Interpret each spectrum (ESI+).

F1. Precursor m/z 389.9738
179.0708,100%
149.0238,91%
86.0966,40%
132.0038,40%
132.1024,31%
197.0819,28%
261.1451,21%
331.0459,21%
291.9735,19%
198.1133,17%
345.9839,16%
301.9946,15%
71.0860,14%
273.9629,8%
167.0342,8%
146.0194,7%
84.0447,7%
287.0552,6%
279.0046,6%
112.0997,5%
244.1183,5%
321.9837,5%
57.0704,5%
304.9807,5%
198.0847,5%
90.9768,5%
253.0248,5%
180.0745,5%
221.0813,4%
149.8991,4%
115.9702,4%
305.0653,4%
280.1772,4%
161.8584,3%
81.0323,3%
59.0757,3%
Losses from the precursor: CO2 to 345.9839. Small ions: 132.1024 C6H14NO2+, 86.0966 C5H12N+, 84.0447 C4H6NO+, 71.0860 C5H11+. Elutes at 1.4 min.

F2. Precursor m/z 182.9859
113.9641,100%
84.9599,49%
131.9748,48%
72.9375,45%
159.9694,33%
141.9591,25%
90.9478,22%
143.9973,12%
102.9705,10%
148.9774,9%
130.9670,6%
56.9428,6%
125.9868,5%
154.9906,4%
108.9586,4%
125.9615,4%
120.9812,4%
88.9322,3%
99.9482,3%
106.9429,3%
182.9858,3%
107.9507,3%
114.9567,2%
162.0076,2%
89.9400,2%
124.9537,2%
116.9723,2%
Reads as inorganic or metal-containing ion. Elutes at 1.3 min.

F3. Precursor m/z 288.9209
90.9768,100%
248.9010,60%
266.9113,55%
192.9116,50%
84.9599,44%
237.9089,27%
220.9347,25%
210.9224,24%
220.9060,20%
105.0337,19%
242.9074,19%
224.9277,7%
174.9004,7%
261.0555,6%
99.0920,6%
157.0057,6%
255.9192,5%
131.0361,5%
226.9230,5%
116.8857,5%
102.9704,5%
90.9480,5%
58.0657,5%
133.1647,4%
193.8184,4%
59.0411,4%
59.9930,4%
Reads as inorganic or metal-containing ion. Elutes at 1.5 min.

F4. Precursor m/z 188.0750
188.0750,100% "C8H14NO2S+ precursor"
84.0810,96% "C5H10N+"
142.0691,62% "C7H12NS+ (loss of CH2O2)"
146.0606,62%
102.0553,49% "C4H8NO2+ (loss of C4H6S)"
162.0552,35%
105.0008,22% "C3H5O2S+ (loss of C5H9N)"
86.9901,21% "C3H3OS+"
58.9955,18% "C2H3S+"
88.9528,15%
118.0655,12% "C8H8N+ (loss of H6O2S)"
57.0704,11% "C4H9+"
144.0812,11%
86.0061,10% "C3H4NS+"
72.0812,10% "C4H10N+"
56.0500,9% "C3H6N+"
144.1025,8% "C7H14NO2+ (loss of CS)"
58.0657,6% "C3H8N+"
88.0218,6% "C3H6NS+"
84.9599,6%
143.0728,6%
85.0844,6%
170.0604,4%
147.0638,4%
147.9903,4%
100.0218,4%
143.0819,3%
166.9437,3%
101.0423,2%
106.9636,2%
114.0554,2%
69.0703,2%
70.0655,2%
130.0745,2%
Likely formula C8H13NO2S ([M+H]+, ion C8H14NO2S+). Class: Carboxylic acids and derivatives. Elutes at 1.4 min.
Structure candidates for C8H13NO2S [M+H]+, most likely first: CCCCC1=NC(C(=O)O)CS1 (in silico): 0.14; CC(C)CC1=NC(C(=O)O)CS1: 0.12; 2-butan-2-yl-4,5-dihydro-1,3-thiazole-4-carboxylic acid, CCC(C)C1=NC(C(=O)O)CS1: 0.09; not listed: 0.65

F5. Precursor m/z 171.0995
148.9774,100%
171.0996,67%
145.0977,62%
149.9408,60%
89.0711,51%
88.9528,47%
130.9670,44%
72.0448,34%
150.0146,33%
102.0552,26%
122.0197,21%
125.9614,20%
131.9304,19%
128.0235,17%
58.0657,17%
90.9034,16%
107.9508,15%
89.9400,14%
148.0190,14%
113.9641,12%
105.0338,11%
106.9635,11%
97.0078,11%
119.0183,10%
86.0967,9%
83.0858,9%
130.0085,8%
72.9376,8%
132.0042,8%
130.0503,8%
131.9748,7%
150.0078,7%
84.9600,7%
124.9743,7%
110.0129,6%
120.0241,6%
Composition C7H16NaO3+; not identified further. This ion alone may not settle the call. Much of the strong signal is not assigned to this ion. Elutes at 1.5 min.

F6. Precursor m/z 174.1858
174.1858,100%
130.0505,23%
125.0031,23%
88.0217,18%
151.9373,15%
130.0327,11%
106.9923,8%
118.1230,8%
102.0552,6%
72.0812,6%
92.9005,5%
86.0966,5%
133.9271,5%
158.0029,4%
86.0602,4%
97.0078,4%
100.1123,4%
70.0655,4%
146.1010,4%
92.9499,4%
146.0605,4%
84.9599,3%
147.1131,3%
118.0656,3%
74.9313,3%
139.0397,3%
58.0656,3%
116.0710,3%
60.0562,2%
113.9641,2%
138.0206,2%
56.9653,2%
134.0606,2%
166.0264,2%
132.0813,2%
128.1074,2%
Ion formula probably C10H24NO+. Elutes at 1.5 min.

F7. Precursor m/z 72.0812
72.0812,100% "C4H10N+ precursor"
55.0548,71% "C4H7+ (loss of NH3)"
57.0579,23%
56.0582,3%
56.0501,2%
Ion formula probably C4H10N+. Elutes at 1.5 min.

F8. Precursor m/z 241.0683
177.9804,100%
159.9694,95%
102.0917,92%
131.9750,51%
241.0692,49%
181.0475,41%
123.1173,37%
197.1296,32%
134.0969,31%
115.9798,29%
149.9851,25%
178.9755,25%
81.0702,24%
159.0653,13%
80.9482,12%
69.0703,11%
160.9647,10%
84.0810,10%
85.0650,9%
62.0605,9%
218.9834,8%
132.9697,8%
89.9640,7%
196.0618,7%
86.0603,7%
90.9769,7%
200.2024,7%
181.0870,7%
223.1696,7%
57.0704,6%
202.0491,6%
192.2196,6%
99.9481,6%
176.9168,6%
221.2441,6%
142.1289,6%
Composition C9H14NaO6+; not identified further. Much of the strong signal is not assigned to this ion. Elutes at 1.5 min.

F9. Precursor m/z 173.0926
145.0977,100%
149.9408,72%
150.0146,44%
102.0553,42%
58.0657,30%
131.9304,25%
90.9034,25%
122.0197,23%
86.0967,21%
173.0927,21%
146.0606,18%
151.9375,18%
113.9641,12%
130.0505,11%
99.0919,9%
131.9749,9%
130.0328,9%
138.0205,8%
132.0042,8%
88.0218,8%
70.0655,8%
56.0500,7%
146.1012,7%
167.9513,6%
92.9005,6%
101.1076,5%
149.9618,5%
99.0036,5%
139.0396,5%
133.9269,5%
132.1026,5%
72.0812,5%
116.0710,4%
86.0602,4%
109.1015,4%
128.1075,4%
Ion formula probably C7H13N2O3+. Much of the strong signal is not assigned to this ion. Elutes at 1.3 min.

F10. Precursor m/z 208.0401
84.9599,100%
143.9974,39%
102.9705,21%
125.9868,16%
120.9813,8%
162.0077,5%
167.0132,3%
Probably not a sample metabolite as such: calcium adduct ion, CaC7H10N3O2+. Elutes at 1.5 min.

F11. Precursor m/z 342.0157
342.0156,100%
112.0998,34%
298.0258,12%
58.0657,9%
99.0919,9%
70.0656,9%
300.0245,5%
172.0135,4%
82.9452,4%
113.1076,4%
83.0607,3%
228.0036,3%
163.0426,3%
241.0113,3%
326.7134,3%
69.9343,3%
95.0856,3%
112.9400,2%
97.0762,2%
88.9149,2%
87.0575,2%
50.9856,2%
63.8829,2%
Losses from the precursor: CO2 to 298.0258. Small ions: 113.1076 C6H13N2+, 99.0919 C5H11N2+, 97.0762 C5H9N2+, 95.0856 C7H11+, 83.0607 C4H7N2+, 70.0656 C4H8N+, 58.0657 C3H8N+. Elutes at 1.3 min.

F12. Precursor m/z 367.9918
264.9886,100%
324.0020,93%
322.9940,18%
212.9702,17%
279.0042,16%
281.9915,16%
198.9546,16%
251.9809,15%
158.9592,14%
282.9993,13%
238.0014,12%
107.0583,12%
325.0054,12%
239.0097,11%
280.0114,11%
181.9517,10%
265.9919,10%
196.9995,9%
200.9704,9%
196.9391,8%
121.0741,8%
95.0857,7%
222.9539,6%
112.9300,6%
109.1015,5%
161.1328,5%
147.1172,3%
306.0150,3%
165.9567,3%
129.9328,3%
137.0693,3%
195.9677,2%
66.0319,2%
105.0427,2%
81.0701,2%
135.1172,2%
Probably not a sample metabolite as such: iron adduct ion, FeC9H14NO11+. Elutes at 1.4 min.

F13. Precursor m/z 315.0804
315.0805,100% "C10H16N2NaO8+ precursor"
102.0916,11% "C5H12NO+"
182.0430,9% "C6H9NNaO4+"
257.0749,4% "C8H14N2NaO6+ (loss of C2H2O2)"
216.1235,4%
123.1173,3%
105.0338,2% "C7H5O+"
232.9287,1%
239.0645,1% "C8H12N2NaO5+ (loss of C2H4O3)"
81.0702,1% "C6H9+"
120.0813,1% "C8H10N+"
176.0924,1% "C7H14NO4+"
159.0654,1% "C7H11O4+"
85.0286,1% "C4H5O2+"
84.9598,1%
250.9394,1%
268.9114,1%
84.0812,1% "C5H10N+"
Likely EDTA, O=C(O)CN(CCN(CC(=O)O)CC(=O)O)CC(=O)O (C10H16N2O8, [M+Na]+). Class: Carboxylic acids and derivatives. Elutes at 1.5 min.
Structure candidates for C10H16N2O8 [M+Na]+, most likely first: EDTA, O=C(O)CN(CCN(CC(=O)O)CC(=O)O)CC(=O)O: 0.84; O=CC(O)N(CCN(CC(=O)O)CC(=O)O)CC(=O)O: 0.07; not listed: 0.09

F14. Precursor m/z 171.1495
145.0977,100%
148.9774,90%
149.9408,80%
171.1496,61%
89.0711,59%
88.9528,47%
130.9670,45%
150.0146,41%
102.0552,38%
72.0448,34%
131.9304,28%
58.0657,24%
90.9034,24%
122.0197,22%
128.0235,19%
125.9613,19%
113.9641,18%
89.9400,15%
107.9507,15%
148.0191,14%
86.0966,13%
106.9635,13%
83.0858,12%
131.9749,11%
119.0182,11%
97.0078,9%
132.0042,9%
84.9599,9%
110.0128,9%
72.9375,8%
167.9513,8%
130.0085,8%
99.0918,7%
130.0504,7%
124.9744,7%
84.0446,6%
Ion formula probably C9H19N2O+. Much of the strong signal is not assigned to this ion. Elutes at 1.3 min.

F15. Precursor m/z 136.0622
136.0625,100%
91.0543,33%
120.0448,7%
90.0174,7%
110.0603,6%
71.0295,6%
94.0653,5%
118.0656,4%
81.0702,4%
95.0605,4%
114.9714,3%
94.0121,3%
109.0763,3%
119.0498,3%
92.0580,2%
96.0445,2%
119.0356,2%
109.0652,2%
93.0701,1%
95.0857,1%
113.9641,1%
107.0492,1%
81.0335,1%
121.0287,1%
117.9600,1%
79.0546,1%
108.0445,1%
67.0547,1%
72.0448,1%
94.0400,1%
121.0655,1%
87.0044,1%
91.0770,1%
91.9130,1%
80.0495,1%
Ion formula probably C5H6N5+. Elutes at 1.3 min.

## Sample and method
Source: Mus musculus
Mass spectrometer: Q Exactive
Preparation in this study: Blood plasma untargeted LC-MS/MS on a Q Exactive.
Material: blood plasma
Time: 10 weeks
Title: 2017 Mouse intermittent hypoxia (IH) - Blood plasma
